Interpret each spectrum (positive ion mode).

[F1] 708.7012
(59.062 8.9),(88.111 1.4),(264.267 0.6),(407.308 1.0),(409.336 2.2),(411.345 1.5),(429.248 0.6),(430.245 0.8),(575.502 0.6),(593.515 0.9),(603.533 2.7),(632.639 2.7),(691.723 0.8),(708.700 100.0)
By mass alone: 88.111 C5H14N+, 59.062 C2H7N2+. Elutes at 9.0 min.

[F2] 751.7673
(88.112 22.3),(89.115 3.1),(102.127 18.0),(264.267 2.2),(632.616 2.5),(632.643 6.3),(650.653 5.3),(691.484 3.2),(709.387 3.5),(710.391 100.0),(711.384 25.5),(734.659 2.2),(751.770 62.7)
By mass alone: 102.127 C6H16N+, 88.112 C5H14N+. Elutes at 9.0 min.

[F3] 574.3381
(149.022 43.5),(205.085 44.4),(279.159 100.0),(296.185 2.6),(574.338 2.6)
Ion formula probably C32H48NO8+. Another ion of the same compound would help confirm this. Confidence 0.61. Elutes at 9.1 min.
Fragment ions: 149.022 = C8H5O3+ | 205.085 = C12H13O3+ | 279.159 = C16H23O4+ | 574.338 = precursor

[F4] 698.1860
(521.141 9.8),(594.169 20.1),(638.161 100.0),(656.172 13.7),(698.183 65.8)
Neutral losses: C2H2O to 656.172, C2H4O2 to 638.161. Elutes at 9.1 min.

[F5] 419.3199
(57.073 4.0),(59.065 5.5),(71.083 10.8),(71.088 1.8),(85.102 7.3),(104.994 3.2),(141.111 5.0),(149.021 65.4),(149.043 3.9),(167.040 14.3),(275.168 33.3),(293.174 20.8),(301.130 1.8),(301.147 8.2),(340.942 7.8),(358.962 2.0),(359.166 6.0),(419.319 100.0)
Candidate ion formulas, none certain: C23H47O4S+ (43% of fragment height). By mass alone: 85.102 C6H13+. Elutes at 9.3 min.

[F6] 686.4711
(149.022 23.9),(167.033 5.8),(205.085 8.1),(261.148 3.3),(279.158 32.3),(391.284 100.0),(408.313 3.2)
Candidate ion formulas, none certain: C40H64NO8+ (100% of fragment height). Elutes at 9.3 min.

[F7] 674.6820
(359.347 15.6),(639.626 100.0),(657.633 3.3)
Likely inorganic or metal-containing ion. Confidence 0.80. Elutes at 9.3 min.

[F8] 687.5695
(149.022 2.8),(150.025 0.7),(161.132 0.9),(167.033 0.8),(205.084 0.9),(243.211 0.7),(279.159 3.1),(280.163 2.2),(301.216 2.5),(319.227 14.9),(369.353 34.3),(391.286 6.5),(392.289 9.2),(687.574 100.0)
Likely formula C47H74O3 ([M+H]+, ion C47H75O3+). Confidence 0.92. Elutes at 9.4 min.
Fragment ions: 149.022 = C8H5O3+ | 301.216 = C20H29O2+ | 319.227 = C20H31O3+ | 369.353 = C27H45+ | 687.574 = precursor

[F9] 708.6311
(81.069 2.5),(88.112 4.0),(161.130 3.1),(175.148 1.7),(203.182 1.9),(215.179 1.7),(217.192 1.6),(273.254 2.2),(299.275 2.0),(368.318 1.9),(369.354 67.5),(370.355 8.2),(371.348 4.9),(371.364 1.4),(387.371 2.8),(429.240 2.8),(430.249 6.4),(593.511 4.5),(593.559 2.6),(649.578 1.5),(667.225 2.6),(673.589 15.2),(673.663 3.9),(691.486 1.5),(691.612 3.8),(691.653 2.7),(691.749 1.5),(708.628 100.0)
Tentatively CCCc1oc(CCCCCCCCCCC(=O)OC2CCC3(C)C(=CCC4C3CCC3(C)C(C(C)CCCC(C)C)CCC43)C2)c(C)c1C or a related isomer (C47H78O3, [M+NH4]+). Confidence 0.52. Elutes at 9.9 min.
Fragment ions: 369.354 = C27H45+ | 371.348 = C23H47O3+ | 673.589 = C47H77O2+ loss of H2O + NH3 | 708.628 = precursor

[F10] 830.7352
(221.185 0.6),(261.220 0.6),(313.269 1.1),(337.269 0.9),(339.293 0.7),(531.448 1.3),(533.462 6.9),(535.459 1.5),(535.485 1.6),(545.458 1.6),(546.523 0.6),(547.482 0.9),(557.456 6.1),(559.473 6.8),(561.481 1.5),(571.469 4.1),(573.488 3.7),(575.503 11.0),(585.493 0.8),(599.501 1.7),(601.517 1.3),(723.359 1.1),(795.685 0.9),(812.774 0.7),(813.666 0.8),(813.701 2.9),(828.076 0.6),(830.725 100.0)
Ion formula probably C52H96NO6+. This scan alone may not settle the call. Confidence 0.74. Elutes at 9.9 min.
Fragment ions: 261.220 = C18H29O+ | 337.269 = C21H37O3+ | 545.458 = C35H61O4+ | 546.523 = C36H68NO2+ | 557.456 = C36H61O4+ | 559.473 = C36H63O4+ | 561.481 = C36H65O4+ | 571.469 = C37H63O4+ | 573.488 = C37H65O4+ | 575.503 = C37H67O4+ | 599.501 = C39H67O4+ | 601.517 = C39H69O4+ | 795.685 = C52H91O5+ loss of H2O + NH3 | 813.701 = C52H93O6+ loss of NH3 | 830.725 = precursor

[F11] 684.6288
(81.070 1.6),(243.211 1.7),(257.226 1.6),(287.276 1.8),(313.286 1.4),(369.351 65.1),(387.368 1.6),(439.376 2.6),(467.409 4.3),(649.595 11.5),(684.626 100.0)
Likely formula C45H78O3 ([M+NH4]+, ion C45H82NO3+). Confidence 0.89. Elutes at 10.0 min.
Fragment ions: 369.351 = C27H45+ | 649.595 = C45H77O2+ loss of H2O + NH3 | 684.626 = precursor

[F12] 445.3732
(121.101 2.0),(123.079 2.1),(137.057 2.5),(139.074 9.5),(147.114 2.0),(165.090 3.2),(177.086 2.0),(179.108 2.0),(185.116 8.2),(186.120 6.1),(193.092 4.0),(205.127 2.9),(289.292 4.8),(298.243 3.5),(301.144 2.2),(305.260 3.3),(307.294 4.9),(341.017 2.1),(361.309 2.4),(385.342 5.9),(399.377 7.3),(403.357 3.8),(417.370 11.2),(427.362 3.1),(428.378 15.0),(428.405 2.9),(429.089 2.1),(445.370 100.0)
Ion formula probably C29H49O3+. This scan alone may not settle the call. Elutes at 10.0 min.

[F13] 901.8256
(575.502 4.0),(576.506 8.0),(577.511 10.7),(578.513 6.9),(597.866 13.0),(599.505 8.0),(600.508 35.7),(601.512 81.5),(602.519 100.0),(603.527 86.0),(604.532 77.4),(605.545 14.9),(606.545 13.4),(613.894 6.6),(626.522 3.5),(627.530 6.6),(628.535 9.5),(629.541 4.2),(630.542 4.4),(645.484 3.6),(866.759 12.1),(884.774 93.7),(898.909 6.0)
Ion formula probably C58H109O6+. Another ion of the same compound would help confirm this. Confidence 0.73. Elutes at 10.3 min.
Fragment ions: 601.512 = C39H69O4+ | 603.527 = C39H71O4+ | 605.545 = C39H73O4+

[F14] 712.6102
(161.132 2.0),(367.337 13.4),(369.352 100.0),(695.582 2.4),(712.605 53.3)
Candidate ion formulas, none certain: C42H82NO7+ (100% of fragment height). Assuming C42H82NO7+: peaks explained: 369.352 C27H45+, 367.337 C27H43+. Elutes at 10.4 min.

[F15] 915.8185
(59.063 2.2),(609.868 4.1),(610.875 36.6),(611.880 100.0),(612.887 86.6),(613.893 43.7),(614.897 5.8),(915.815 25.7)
Ion formula probably C57H107N2O6+. Another ion of the same compound would help confirm this. Some main peaks are unassigned, so the spectrum may be mixed. Elutes at 10.5 min.

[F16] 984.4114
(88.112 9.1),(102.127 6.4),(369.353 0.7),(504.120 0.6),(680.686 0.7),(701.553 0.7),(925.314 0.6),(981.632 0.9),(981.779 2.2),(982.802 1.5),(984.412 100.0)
By mass alone: 102.127 C6H16N+, 88.112 C5H14N+. Elutes at 10.5 min.

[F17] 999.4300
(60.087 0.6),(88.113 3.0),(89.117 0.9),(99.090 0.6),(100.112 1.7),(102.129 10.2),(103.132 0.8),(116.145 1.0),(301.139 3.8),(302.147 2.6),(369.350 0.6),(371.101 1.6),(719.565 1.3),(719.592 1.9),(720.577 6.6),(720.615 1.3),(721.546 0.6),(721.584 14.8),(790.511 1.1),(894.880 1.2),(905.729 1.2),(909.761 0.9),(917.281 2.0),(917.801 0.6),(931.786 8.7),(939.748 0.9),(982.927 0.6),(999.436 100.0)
By mass alone: 102.129 C6H16N+, 100.112 C6H14N+, 88.113 C5H14N+. Elutes at 10.5 min.

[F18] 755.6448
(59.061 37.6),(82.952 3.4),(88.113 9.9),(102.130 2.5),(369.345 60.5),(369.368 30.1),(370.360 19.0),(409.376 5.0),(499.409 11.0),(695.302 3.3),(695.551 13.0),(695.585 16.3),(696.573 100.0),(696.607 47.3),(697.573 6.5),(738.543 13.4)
By mass alone: 88.113 C5H14N+, 59.061 C2H7N2+. Elutes at 10.6 min.

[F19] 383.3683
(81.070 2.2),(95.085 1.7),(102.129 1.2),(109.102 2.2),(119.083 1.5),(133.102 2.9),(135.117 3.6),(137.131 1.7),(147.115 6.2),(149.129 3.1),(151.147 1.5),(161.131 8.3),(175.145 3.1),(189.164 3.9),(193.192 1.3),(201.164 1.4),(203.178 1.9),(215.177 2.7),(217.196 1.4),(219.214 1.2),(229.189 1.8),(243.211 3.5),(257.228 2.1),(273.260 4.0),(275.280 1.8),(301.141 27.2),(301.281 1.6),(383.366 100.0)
Ion formula probably C28H47+. This scan alone may not settle the call. Elutes at 10.6 min.

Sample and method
Sample origin: Mus musculus
Sample: strain: C57BL/6; treatment: high-fat diet plus streptozotocin, diet reversed to control; material: plasma; time: 24 weeks of age
Dataset: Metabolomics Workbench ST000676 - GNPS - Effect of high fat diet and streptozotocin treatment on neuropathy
